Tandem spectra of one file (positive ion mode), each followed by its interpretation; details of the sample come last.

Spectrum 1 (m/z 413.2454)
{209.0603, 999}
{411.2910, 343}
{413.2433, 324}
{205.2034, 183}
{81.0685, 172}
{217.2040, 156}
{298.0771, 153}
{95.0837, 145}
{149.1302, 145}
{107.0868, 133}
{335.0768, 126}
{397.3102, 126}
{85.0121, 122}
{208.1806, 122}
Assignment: Low-mass fragments fit 81.0685 C6H9+. RT = 421 s

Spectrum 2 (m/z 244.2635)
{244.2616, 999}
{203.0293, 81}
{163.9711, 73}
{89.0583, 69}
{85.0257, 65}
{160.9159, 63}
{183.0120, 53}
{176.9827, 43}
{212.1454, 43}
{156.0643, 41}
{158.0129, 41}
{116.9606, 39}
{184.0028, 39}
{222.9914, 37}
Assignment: Tentative composition C15H34NO+. This scan alone may not settle the call. RT = 422 s

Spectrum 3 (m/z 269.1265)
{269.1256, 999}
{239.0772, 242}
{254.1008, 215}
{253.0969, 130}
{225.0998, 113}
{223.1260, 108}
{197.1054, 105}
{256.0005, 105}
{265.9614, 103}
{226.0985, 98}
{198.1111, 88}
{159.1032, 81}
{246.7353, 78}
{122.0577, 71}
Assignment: Tentative composition C16H17N2O2+. This scan alone may not settle the call. RT = 423 s

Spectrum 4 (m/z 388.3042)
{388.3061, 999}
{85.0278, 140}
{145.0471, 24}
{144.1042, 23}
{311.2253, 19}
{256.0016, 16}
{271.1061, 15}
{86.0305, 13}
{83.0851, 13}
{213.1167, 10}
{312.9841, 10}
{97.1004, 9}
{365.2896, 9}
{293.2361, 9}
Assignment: Low-mass fragments fit 97.1004 C7H13+, 85.0278 C4H5O2+, 83.0851 C6H11+. Formula candidates: C21H42NO5+ (score 0.12, explains 32%). RT = 429 s

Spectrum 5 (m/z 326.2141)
{122.0258, 999} C3H8NO2S+
{81.0684, 701} C6H9+
{149.1308, 690} C11H17+ (C7H15NO2S lost)
{121.1012, 508} C9H13+
{137.1312, 466} C10H17+ (C8H15NO2S lost)
{95.0860, 440}
{205.1929, 334} C15H25+ (C3H7NO2S lost)
{109.1011, 275} C8H13+
{326.2130, 177} C18H32NO2S+ (precursor)
{123.1160, 138} C9H15+
{107.0859, 123}
{150.1347, 118}
{135.1161, 115} C10H15+ (C8H17NO2S lost)
{208.0672, 112}
Assignment: Likely formula C18H31NO2S ([M+H]+, ion C18H32NO2S+). RT = 430 s.
Ranked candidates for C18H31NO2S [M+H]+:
  S-farnesylcysteine, CC(C)=CCCC(C)=CCCC(C)=CCSCC(N)C(=O)O, p=30%
  CC(C)=CCCC(C)=CCCC(C)=CCNC(CS)C(=O)O, p=25%
  CC(C)=CCCC(C)=CCCC(C)=CCSCCC(=O)NO, p=3%
  something else, p=42%

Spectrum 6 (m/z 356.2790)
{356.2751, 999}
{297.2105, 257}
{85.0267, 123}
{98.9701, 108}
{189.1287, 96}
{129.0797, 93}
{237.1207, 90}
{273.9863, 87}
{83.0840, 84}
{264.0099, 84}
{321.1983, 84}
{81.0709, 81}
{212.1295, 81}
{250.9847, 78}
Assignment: Ion formula C20H38NO4+; adduct and structure open. This scan alone may not settle the call. RT = 431 s

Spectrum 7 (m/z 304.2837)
{304.2841, 999} C17H38NO3+ (precursor)
{256.2633, 154} C16H34NO+ (CH4O2 lost)
{257.2671, 33}
{118.0867, 22}
{122.0771, 16}
{286.2715, 14} C17H36NO2+ (H2O lost)
{88.0743, 13} C4H10NO+
{263.0776, 11}
{97.0430, 9}
{199.1729, 8}
{256.0114, 8}
{243.1123, 8}
{99.8973, 8}
{265.8014, 7}
Assignment: Ion formula C17H38NO3+; adduct and structure open. This scan alone may not settle the call. RT = 435 s

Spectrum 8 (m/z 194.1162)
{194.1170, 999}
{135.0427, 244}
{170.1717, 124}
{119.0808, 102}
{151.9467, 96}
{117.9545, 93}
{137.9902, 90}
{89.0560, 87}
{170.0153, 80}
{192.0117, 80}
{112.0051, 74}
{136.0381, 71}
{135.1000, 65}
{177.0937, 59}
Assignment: Ion formula C11H16NO2+; adduct and structure open. This scan alone may not settle the call. RT = 435 s

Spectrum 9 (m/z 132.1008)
{132.1011, 999} C6H14NO2+ (precursor)
{86.0959, 919} C5H12N+ (CH2O2 lost)
{111.0190, 92}
{128.9568, 73}
{98.0188, 70}
{122.0161, 64}
{126.9626, 64}
{74.9304, 61}
{87.1021, 58}
Assignment: Likely formula C6H13NO2 ([M+H]+, ion C6H14NO2+). This scan alone may not settle the call. RT = 436 s.
Ranked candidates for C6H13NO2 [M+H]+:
  Leucine, CC(C)CC(N)C(=O)O, p=46%
  Isoleucine, CCC(C)C(N)C(=O)O, p=4%
  something else, p=50%

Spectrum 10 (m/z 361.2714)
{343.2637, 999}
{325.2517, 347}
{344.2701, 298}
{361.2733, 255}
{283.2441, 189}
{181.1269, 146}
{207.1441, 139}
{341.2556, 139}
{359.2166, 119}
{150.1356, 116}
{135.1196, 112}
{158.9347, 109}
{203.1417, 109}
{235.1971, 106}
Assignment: Tentative composition C23H37O3+. RT = 440 s

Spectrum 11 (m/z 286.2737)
{268.2633, 999} C17H34NO+ (H2O lost)
{286.2734, 674} C17H36NO2+ (precursor)
{110.8965, 112}
{241.9547, 112}
{131.0837, 106}
{269.2327, 103}
{86.0597, 100} C4H8NO+
{246.1262, 100}
{214.9397, 91}
{169.1212, 85}
{100.0704, 82}
{123.0808, 82}
{264.9702, 82}
{139.0047, 76}
Assignment: Likely formula C17H35NO2 ([M+H]+, ion C17H36NO2+). RT = 440 s

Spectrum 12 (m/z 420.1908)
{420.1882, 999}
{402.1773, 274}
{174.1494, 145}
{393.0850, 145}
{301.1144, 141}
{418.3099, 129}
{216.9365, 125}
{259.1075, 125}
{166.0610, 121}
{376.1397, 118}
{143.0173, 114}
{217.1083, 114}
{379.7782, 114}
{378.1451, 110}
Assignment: Tentative composition C24H26N3O4+. RT = 442 s

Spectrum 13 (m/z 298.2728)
{280.2630, 999} C18H34NO+ (H2O lost)
{281.2686, 185}
{279.2311, 58}
{250.2536, 44}
{262.2522, 44} C18H32N+ (2 H2O lost)
{179.1463, 43}
{139.1080, 41}
{135.0791, 40}
{281.1131, 40}
{257.1323, 39}
{282.0943, 38}
{83.0203, 35}
{121.1018, 34}
{127.0083, 33}
Assignment: Likely formula C18H35NO2 ([M+H]+, ion C18H36NO2+). RT = 444 s.
Ranked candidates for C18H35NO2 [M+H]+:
  Cassine, CC(=O)CCCCCCCCCCC1CCC(O)C(C)N1, p=21%
  3-dehydrosphingosine, CCCCCCCCCCCCCC=CC(=O)C(N)CO, p=4%
  something else, p=75%

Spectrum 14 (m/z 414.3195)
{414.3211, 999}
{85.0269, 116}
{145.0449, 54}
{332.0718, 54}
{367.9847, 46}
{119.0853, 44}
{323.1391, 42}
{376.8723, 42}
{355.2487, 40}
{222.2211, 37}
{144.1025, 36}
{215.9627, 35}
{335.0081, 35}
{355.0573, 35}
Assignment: Tentative composition C23H44NO5+. This scan alone may not settle the call. RT = 446 s

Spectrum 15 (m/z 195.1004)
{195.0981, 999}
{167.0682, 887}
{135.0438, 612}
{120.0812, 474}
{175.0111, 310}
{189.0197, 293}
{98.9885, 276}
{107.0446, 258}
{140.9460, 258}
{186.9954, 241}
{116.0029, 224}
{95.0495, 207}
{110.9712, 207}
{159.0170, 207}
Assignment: Neutral losses: C2H4 to 167.0682. RT = 448 s

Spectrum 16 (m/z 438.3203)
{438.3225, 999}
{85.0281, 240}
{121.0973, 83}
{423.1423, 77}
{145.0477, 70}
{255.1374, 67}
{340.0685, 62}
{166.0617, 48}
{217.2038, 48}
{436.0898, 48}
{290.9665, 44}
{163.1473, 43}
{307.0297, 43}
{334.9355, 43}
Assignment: Low-mass fragments fit 163.1473 C12H19+, 85.0281 C4H5O2+. RT = 449 s

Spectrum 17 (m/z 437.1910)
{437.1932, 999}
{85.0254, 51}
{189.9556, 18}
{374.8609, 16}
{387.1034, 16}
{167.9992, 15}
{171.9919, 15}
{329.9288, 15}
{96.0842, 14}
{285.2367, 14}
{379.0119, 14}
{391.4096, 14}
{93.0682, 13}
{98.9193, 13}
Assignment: Tentative composition C24H30NaO6+. This ion alone may not settle the call. RT = 450 s

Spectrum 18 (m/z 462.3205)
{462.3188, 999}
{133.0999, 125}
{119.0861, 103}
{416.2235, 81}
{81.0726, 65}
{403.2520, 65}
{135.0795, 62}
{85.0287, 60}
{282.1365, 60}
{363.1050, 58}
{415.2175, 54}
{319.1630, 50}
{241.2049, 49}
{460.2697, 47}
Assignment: Tentative composition C27H44NO5+. RT = 450 s

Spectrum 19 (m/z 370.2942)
{370.2935, 999} C21H40NO4+ (precursor)
{85.0275, 179} C4H5O2+
{311.2214, 40} C18H31O4+ (C3H9N lost)
{135.1156, 15} C10H15+
{368.2822, 13}
{144.0987, 12}
{121.0992, 10}
{209.1899, 10} C14H25O+ (C7H15NO3 lost)
{312.2275, 9}
{191.1839, 8}
{348.6623, 8}
{329.3416, 7}
{95.0826, 7}
{192.1802, 7}
Assignment: Tentative composition C21H40NO4+. This scan alone may not settle the call. RT = 450 s

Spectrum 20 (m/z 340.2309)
{136.0413, 999} C4H10NO2S+
{81.0700, 528} C6H9+
{340.2301, 518} C19H34NO2S+ (precursor)
{95.0844, 285} C7H11+
{109.0990, 173}
{149.1293, 153}
{121.1011, 138} C9H13+
{205.1945, 118} C15H25+ (C4H9NO2S lost)
{137.1327, 113}
{133.9662, 110}
{107.0858, 88} C8H11+
{138.0378, 88}
{241.2618, 88}
{285.9201, 83}
Assignment: Tentative composition C19H34NO2S+. RT = 455 s.
Ranked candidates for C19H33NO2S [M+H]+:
  S-[(2E,6E)-farnesyl]-cysteine methyl ester, COC(=O)C(N)CSCC=C(C)CCC=C(C)CCC=C(C)C, p=22%
  something else, p=78%

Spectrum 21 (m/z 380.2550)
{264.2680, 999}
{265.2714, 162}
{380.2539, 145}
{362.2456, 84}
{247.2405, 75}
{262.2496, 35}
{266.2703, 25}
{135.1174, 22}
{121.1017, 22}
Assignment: Ion formula C18H39NO5P+; adduct and structure open. This scan alone may not settle the call. RT = 457 s

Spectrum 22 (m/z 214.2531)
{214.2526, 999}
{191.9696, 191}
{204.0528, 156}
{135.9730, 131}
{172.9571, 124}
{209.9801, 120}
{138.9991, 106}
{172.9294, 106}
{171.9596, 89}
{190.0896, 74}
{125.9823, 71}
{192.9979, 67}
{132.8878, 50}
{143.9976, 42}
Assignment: Tentative composition C14H32N+. This scan alone may not settle the call. RT = 461 s

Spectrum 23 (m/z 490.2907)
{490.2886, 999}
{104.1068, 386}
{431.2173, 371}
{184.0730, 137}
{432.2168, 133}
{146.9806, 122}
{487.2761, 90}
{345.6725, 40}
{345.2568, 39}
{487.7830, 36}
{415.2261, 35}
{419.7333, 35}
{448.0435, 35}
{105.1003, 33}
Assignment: Tentatively the lipid LPC 14:0 (C22H46NO7P, [M+Na]+). RT = 461 s

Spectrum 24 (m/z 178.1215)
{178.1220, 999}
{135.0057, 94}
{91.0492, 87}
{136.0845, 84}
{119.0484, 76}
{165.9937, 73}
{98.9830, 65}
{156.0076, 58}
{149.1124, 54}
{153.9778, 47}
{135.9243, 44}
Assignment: Ion formula C11H16NO+; adduct and structure open. This scan alone may not settle the call. RT = 464 s

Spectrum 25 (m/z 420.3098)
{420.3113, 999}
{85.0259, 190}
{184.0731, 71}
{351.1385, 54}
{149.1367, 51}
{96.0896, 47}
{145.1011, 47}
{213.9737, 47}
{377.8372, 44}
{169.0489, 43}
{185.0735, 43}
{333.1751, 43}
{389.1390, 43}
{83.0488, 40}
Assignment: Low-mass fragments fit 145.1011 C11H13+, 83.0488 C5H7O+. RT = 466 s

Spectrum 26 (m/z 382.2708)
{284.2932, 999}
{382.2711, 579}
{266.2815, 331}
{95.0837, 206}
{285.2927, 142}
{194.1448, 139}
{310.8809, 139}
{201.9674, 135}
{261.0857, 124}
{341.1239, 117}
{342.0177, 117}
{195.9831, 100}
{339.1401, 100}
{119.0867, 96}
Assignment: Tentatively the lipid SPBP 18:0;O2 (C18H40NO5P, [M+H]+). RT = 468 s

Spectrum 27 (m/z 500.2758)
{500.2775, 999} C25H43NO7P+ (precursor)
{359.2560, 351} C23H35O3+ (C2H8NO4P lost)
{482.2687, 184}
{360.2607, 61}
{173.0170, 58}
{483.2677, 47}
{328.2621, 42} C22H34NO+ (C3H9O6P lost)
{285.2198, 42} C20H29O+
{201.1616, 33} C15H21+
{498.2630, 32}
{216.0627, 31} C5H15NO6P+
{91.0501, 26}
{119.0854, 25} C9H11+
{131.0855, 25} C10H11+
Assignment: Ion formula C25H43NO7P+; adduct and structure open. Likely class: Glycerophospholipids. This scan alone may not settle the call. RT = 469 s

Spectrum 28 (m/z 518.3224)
{518.3237, 999} C26H49NO7P+ (precursor)
{184.0720, 623} C5H15NO4P+
{104.1055, 249} C5H14NO+
{479.2116, 170}
{124.9973, 110}
{500.3200, 109}
{516.2975, 83}
{185.0786, 80} C9H13O4+
{258.1068, 74}
{146.9816, 71}
{264.2659, 57} C18H34N+
{311.2563, 47} C19H35O3+
{457.2278, 46}
{501.2993, 42}
Assignment: Tentatively the lipid LPC 18:3 (C26H48NO7P, [M+H]+). RT = 469 s

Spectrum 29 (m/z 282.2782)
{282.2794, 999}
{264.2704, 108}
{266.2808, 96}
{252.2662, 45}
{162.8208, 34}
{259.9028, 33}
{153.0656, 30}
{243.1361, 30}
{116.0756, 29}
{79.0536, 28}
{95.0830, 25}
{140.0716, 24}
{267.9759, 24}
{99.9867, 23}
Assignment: Tentative composition C18H36NO+. RT = 473 s

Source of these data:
Source: Mus musculus
MS platform: maXis
Health: autism spectrum disorder model
Project: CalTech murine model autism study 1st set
